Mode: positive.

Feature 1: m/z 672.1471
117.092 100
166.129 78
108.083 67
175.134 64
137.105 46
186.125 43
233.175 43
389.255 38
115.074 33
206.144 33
Formula: undetermined. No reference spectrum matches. It comes off at 494 s.

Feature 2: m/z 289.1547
188.071 100 C11H10NO2+
146.061 45
159.092 39 C10H11N2+
130.063 23
176.142 21
151.112 15 C10H15O+
205.098 15 C11H13N2O2+
144.080 14 C10H10N+
170.059 13 C11H8NO+
206.103 13
Likely Trp-C5:0, CCCCC(=O)NC(Cc1c[nH]c2ccccc12)C(=O)O or a close isomer (C16H20N2O3, [M+H]+). It comes off at 201 s.
Chance of each structure for C16H20N2O3 [M+H]+: Trp-C5:0, CCCCC(=O)NC(Cc1c[nH]c2ccccc12)C(=O)O: 43% | N-(2-methylbutanoyl)-tryptophan, CCC(C)C(=O)NC(Cc1c[nH]c2ccccc12)C(=O)O: 7% | 3-(1H-indol-3-yl)-2-(3-methylbutanoylamino)propanoic acid, CC(C)CC(=O)NC(Cc1c[nH]c2ccccc12)C(=O)O (in silico): 6% | not listed: 44%

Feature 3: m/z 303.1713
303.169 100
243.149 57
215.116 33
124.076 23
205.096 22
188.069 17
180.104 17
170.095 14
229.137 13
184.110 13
Likely formula C17H22N2O3 ([M+H]+, ion C17H23N2O3+). It comes off at 215 s.

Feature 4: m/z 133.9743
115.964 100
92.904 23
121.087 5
Reads as inorganic or metal-containing ion. This scan alone may not settle the call. It comes off at 450 s.

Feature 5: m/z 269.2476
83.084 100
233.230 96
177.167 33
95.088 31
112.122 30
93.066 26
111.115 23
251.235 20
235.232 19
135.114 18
Ion formula probably C17H33O2+. Much of the strong signal is not assigned to this ion. It comes off at 329 s.

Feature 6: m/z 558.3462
504.314 100 C29H46NO4S+
505.321 25 C26H49O7S+
126.020 12
145.099 12
522.326 12 C29H48NO5S+
379.302 9 C24H43OS+
173.130 9
255.215 8 C16H31S+
253.194 7
183.112 7
Likely formula C29H51NO7S ([M+H]+, ion C29H52NO7S+). This scan alone may not settle the call. It comes off at 226 s.
Chance of each structure for C29H51NO7S [M+H]+: CC(CCCC(C)C1CCC2C3C(O)CC4CC(O)CCC4(C)C3CC(O)C12C)C(=O)NCCS(=O)(=O)O: 17% | CC(CCCC(C)C1CCC2C3C(O)CC4CC(O)CC(O)C4(C)C3CCC12C)C(=O)NCCS(=O)(=O)O: 3% | CC(CCCC(C)C1CCC2C3C(O)CC4CC(O)CC(O)C4(C)C3CCC12C)C(=O)OS(=O)(=O)CCN: 3% | not listed: 77%

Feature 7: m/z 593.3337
180.102 100 C10H14NO2+
303.171 91 C17H23N2O3+
124.076 18 C7H10NO+
304.176 18
181.104 10
468.250 9 C26H34N3O5+
164.070 9 C9H10NO2+
343.166 7 C19H23N2O4+
136.075 6 C8H10NO+
593.328 6 C33H45N4O6+ precursor
Tentatively Urobilinogen, CCC1=C(C)C(Cc2[nH]c(Cc3[nH]c(CC4NC(=O)C(C)=C4CC)c(C)c3CCC(=O)O)c(CCC(=O)O)c2C)NC1=O (C33H44N4O6, [M+H]+). Likely class: Tetrapyrroles and derivatives. It comes off at 244 s.
Chance of each structure for C33H44N4O6 [M+H]+: Urobilinogen, CCC1=C(C)C(Cc2[nH]c(Cc3[nH]c(CC4NC(=O)C(C)=C4CC)c(C)c3CCC(=O)O)c(CCC(=O)O)c2C)NC1=O: 69% | CCC1=C(C)C(Cc2[nH]c(Cc3[nH]c(CC4NC(=O)C(CC)=C4C)c(C)c3CCC(=O)O)c(CCC(=O)O)c2C)NC1=O: 6% | not listed: 25%

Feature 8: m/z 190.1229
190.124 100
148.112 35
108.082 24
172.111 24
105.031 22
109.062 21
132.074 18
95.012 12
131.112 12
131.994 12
Mass differences fit H2O to 172.111, C2H2O to 148.112. Small ions: 148.112 C10H14N+. Formula: undetermined. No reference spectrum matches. It comes off at 226 s.

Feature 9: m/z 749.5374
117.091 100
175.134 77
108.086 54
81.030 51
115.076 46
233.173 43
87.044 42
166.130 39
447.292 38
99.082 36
Small ions: 117.091 C6H13O2+, 115.076 C6H11O2+, 87.044 C4H7O2+. Formula: undetermined. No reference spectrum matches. It comes off at 535 s.

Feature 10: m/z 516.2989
462.269 100 C26H40NO4S+
463.275 31
337.251 29
89.060 28
133.087 26
126.022 26 C2H8NO3S+
145.099 15
159.117 15 C12H15+
107.087 14
171.117 14 C13H15+
Likely Taurocholic acid, CC(CCC(=O)NCCS(=O)(=O)O)C1CCC2C3C(O)CC4CC(O)CCC4(C)C3CC(O)C12C or a close isomer (C26H45NO7S, [M+H]+). It comes off at 198 s.
Chance of each structure for C26H45NO7S [M+H]+: CC(CCC(=O)NCCS(=O)(=O)O)C1CCC2C3(O)CCC4CC(O)CCC4(C)C3CC(O)C12C: 8% | Taurocholic acid, CC(CCC(=O)NCCS(=O)(=O)O)C1CCC2C3C(O)CC4CC(O)CCC4(C)C3CC(O)C12C: 6% | not listed: 86%

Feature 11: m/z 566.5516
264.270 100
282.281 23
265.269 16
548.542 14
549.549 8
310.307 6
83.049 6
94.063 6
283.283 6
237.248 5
Composition C36H72NO3+; not identified further. It comes off at 540 s.

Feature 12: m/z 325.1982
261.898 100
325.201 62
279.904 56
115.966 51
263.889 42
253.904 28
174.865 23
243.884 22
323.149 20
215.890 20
Formula: undetermined. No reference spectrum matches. It comes off at 464 s.

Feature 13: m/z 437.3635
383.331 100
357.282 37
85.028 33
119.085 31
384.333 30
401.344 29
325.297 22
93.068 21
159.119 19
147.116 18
Composition C27H49O4+; not identified further. It comes off at 272 s.

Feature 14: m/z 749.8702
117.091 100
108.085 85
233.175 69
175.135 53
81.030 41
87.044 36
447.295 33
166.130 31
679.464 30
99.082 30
Small ions: 117.091 C6H13O2+, 87.044 C4H7O2+. Formula: undetermined. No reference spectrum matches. It comes off at 537 s.

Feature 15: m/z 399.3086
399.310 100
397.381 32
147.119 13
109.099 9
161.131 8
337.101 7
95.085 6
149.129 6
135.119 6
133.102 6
Small ions: 149.129 C6H17N2O2+, 95.085 C7H11+. Formula: undetermined. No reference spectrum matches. It comes off at 391 s.

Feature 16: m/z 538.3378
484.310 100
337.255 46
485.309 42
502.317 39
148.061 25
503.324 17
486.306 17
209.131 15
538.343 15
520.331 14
Likely formula C29H47NO8 ([M+H]+, ion C29H48NO8+). It comes off at 208 s.

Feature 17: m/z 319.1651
148.075 100 C9H10NO+
194.081 86 C10H12NO3+
166.087 82 C9H12NO2+
273.164 35
291.170 28 C16H23N2O3+
134.061 26 C8H8NO+
149.083 21 C9H11NO+•
301.157 16
135.069 14
93.069 12 C7H9+
Likely formula C17H22N2O4 ([M+H]+, ion C17H23N2O4+). This scan alone may not settle the call. It comes off at 182 s.
Chance of each structure for C17H22N2O4 [M+H]+: CCc1c(Cc2[nH]c(C(=O)O)c(C)c2CC)[nH]c(C(=O)O)c1C: 17% | not listed: 83%

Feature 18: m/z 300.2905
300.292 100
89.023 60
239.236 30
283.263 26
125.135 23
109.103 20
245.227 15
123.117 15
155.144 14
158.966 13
Mass differences fit NH3 to 283.263. Small ions: 89.023 C3H5O3+. Formula: undetermined. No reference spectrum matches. It comes off at 371 s.

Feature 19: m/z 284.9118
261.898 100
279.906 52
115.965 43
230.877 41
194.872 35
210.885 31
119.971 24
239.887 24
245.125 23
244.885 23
Reads as inorganic or metal-containing ion. It comes off at 448 s.

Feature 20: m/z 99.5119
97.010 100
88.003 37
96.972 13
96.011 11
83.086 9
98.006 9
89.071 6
Formula: undetermined. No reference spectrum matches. It comes off at 383 s.

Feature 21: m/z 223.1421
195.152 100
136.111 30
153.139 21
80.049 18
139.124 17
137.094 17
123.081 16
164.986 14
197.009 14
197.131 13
Small ions: 153.139 C9H17N2+. Formula: undetermined. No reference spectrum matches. It comes off at 182 s.

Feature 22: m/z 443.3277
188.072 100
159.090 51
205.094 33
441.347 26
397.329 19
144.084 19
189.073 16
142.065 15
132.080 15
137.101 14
Likely formula C27H42N2O3 ([M+H]+, ion C27H43N2O3+). It comes off at 411 s.

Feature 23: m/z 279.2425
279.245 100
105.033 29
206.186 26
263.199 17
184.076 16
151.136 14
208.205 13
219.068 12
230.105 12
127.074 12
Formula: undetermined. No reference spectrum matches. It comes off at 295 s.

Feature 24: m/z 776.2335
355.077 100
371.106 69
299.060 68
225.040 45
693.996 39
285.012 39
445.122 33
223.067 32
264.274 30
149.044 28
Reads as siloxane background ion. This scan alone may not settle the call. It comes off at 539 s.

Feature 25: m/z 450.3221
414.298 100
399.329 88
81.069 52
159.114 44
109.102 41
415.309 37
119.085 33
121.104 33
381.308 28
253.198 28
Composition C26H44NO5+; not identified further. Much of the strong signal is not assigned to this ion. It comes off at 238 s.

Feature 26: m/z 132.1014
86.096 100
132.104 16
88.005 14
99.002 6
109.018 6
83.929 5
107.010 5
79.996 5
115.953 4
Mass differences fit CH2O2 to 86.096. Small ions: 86.096 C5H12N+. Often a marker: 86.096 (leucine or isoleucine immonium); isomers are possible. Formula: undetermined. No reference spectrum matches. It comes off at 398 s.

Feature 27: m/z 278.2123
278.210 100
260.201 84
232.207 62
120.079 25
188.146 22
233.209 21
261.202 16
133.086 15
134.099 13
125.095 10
Mass differences fit H2O to 260.201, CH2O2 to 232.207. Formula: undetermined. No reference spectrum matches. It comes off at 202 s.

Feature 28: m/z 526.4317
133.086 100
89.059 88
509.407 73 C27H57O8+
327.202 63 C14H31O8+
177.112 51
85.100 28 C6H13+
510.408 20
526.432 19 C27H60NO8+ precursor
127.149 15 C9H19+
99.117 15 C7H15+
Likely formula C27H56O8 ([M+NH4]+, ion C27H60NO8+). It comes off at 360 s.
Chance of each structure for C27H56O8 [M+NH4]+: CCCCCCCCCCCCCOCCOCCOCCOCCOCCOCCOCCO: 19% | CCCCCCCCCCCC(C)OCCOCCOCCOCCOCCOCCOCCO (in silico): 10% | not listed: 71%

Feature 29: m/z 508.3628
454.333 100 C29H44NO3+
472.342 44 C29H46NO4+
455.338 41
171.118 22 C13H15+
145.101 17 C11H13+
379.301 15 C27H39O+
473.340 14
135.119 14
133.101 14 C10H13+
165.093 11
Ion formula probably C29H50NO6+. It comes off at 252 s.

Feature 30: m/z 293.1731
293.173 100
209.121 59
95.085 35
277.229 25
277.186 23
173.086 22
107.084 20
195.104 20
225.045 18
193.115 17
Small ions: 95.085 C7H11+. Formula: undetermined. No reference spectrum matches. It comes off at 199 s.

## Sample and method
Organism: Homo sapiens
Acquired on: maXis
Study design: Fecal metabolomics of infants sampled at two time points, with some infants classed by rotavirus vaccine response. The design allows comparison of time points and of responders versus non-responders.
This injection: material: stool; recent antibiotic use: <6 months; extract: ethanol extraction
Project: CMI - UVA Fecal Metabolomics 10.11.2018
MassIVE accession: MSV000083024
